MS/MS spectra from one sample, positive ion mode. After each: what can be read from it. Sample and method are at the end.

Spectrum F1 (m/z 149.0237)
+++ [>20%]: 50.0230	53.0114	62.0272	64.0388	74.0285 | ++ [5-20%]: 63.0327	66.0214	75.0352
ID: Tentative composition C8H5O3+. Some main peaks are unassigned, so the spectrum may be mixed. tR 2.0 min.

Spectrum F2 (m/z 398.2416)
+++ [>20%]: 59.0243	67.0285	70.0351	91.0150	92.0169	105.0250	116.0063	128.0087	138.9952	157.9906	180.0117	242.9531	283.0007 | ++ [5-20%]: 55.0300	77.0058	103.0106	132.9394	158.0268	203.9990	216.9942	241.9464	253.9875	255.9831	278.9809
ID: Tentative composition C21H33N3NaO3+. This ion alone may not settle the call. Some main peaks are unassigned, so the spectrum may be mixed. tR 2.1 min.

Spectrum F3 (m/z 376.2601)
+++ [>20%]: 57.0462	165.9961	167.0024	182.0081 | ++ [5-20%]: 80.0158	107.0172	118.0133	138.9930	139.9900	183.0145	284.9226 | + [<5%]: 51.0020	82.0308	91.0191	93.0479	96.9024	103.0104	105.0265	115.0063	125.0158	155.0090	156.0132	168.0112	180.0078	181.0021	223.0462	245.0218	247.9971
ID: Tentative composition C21H34N3O3+. This scan alone may not settle the call. Some main peaks are unassigned, so the spectrum may be mixed. tR 2.1 min.

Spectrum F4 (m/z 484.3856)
+++ [>20%]: 57.0703 [C4H9+]	89.0592 [C4H9O2+] | ++ [5-20%]: 55.0538 [C4H7+]	58.0753	72.0882	73.0665	85.0996 [C6H13+]	87.0984	90.0627	94.0650	95.0848 [C7H11+]	220.1166 [C9H18NO5+]	226.1594 [C16H20N+]	289.0318 | + [<5%]: 55.0169 [C3H3O+]	65.0386 [C5H5+]	71.0876	105.0681 [C8H9+]	115.0540	215.0766	267.1182	285.1292	295.1178	465.7810
ID: C24H54NO8+; most likely C24H50O8 as [M+NH4]+. No structure assigned. Class: Organooxygen compounds. tR 2.3 min.
Possible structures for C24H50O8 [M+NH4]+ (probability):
CCCCCCCCCCOCCOCCOCCOCCOCCOCCOCCO (0.50)
CC(C)CCCCCCCOCCOCCOCCOCCOCCOCCOCCO (0.05)
CCCCCCCCOCCOCCOCCOCCOCCOCCOCCOCC (0.04)
not listed (0.41)

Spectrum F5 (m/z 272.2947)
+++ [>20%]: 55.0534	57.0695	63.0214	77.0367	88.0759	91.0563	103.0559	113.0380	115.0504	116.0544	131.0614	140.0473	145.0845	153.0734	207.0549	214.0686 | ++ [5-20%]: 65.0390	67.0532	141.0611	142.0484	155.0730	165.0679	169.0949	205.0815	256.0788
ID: Tentative composition C17H38NO+. This scan alone may not settle the call. Some main peaks are unassigned, so the spectrum may be mixed. tR 2.3 min.

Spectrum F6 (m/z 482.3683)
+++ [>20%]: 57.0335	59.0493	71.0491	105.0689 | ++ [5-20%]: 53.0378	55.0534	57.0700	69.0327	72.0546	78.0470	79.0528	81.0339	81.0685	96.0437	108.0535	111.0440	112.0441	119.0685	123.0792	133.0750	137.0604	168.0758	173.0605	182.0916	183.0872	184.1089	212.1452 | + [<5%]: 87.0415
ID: Small ions: 119.0685 C5H11O3+, 59.0493 C3H7O+, 57.0700 C4H9+, 57.0335 C3H5O+, 55.0534 C4H7+. No formula scored well. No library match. tR 2.2 min.

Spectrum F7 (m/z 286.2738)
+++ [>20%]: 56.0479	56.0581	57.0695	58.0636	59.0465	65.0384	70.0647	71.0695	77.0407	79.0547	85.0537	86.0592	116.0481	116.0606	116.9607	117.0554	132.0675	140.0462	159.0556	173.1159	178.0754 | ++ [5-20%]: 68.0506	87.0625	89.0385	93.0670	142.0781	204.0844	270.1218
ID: C17H36NO2+; most likely C17H35NO2 as [M+H]+. No structure assigned. tR 2.1 min.

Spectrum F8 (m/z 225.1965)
+++ [>20%]: 55.0540 [C4H7+]	61.0394 | ++ [5-20%]: 51.0219 [C4H3+]	65.0359	66.0472	75.0188	115.0540 [C9H7+]	127.0544	154.0581	181.0709 | + [<5%]: 104.0548
ID: [M+H]+ of C13H24N2O, probably Dicyclohexylurea, O=C(NC1CCCCC1)NC1CCCCC1. tR 2.0 min.
Possible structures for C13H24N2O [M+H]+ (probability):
Dicyclohexylurea, O=C(NC1CCCCC1)NC1CCCCC1 (0.82)
not listed (0.18)

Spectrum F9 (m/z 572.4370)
+++ [>20%]: 57.0701 [C4H9+]	71.0850 [C5H11+]	89.0590 [C4H9O2+] | ++ [5-20%]: 55.0557	58.0720	69.0675	72.0788	85.0986	86.1017	87.0438 [C4H7O2+]	93.0733	97.0654 [C6H9O+]	120.0777	123.0826	133.1063	148.0626	157.0814	159.1136	174.1227	183.0918	195.0776	207.1125	244.0068	272.1089	280.0431	298.1798	315.1765	342.1438
ID: C28H62NO10+; most likely C28H58O10 as [M+NH4]+. No structure assigned. tR 2.3 min.
Possible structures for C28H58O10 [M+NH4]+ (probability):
CCCCCCCCCCOCCOCCOCCOCCOCCOCCOCCOCCOCCO (0.38)
not listed (0.62)

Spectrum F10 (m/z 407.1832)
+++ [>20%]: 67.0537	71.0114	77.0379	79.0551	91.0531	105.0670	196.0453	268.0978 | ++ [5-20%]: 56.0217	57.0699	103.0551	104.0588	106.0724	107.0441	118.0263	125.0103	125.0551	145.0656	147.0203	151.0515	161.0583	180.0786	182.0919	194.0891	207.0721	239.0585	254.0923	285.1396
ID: Small ions: 79.0551 C6H7+, 71.0114 C3H3O2+, 57.0699 C4H9+. Candidate ion formulas, none certain: C17H31N2O7S+ 0.11. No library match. tR 2.2 min.

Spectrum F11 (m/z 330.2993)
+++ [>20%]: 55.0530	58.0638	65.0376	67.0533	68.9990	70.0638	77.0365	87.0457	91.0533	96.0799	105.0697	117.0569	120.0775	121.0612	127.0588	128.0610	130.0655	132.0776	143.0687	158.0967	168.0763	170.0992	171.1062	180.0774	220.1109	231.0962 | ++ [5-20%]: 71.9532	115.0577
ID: The ion is C19H40NO3+. This scan alone may not settle the call. tR 2.2 min.

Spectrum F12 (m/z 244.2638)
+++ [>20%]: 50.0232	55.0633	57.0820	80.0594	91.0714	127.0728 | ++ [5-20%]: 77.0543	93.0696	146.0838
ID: Tentative composition C15H34NO+. This scan alone may not settle the call. Some main peaks are unassigned, so the spectrum may be mixed. tR 2.0 min.

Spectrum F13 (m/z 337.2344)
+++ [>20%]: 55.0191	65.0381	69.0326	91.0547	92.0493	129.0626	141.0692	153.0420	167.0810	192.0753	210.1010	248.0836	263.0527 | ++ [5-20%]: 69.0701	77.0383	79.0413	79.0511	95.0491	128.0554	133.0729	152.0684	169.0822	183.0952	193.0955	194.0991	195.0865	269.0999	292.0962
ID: Tentative composition C18H34NaO4+. This ion alone may not settle the call. Some main peaks are unassigned, so the spectrum may be mixed. tR 2.1 min.

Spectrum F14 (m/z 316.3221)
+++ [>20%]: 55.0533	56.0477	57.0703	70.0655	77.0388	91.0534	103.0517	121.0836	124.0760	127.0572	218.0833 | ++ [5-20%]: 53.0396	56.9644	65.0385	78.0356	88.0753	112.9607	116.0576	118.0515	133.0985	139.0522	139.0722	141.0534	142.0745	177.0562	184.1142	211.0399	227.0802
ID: Tentative composition C19H42NO2+. tR 2.2 min.

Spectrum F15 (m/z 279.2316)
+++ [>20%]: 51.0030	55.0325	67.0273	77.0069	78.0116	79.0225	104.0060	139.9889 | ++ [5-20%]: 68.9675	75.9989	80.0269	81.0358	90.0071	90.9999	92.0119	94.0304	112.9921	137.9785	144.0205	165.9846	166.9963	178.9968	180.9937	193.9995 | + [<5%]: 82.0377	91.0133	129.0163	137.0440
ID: The ion is C18H31O2+. This scan alone may not settle the call. Some main peaks are unassigned, so the spectrum may be mixed. tR 2.1 min.

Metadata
Source: Antarctic bacteria
Acquired on: Agilent QTOF
Preparation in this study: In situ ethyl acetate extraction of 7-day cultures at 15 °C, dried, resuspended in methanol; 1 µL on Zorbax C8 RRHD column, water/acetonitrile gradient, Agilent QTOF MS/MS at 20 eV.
Medium: IMA
Data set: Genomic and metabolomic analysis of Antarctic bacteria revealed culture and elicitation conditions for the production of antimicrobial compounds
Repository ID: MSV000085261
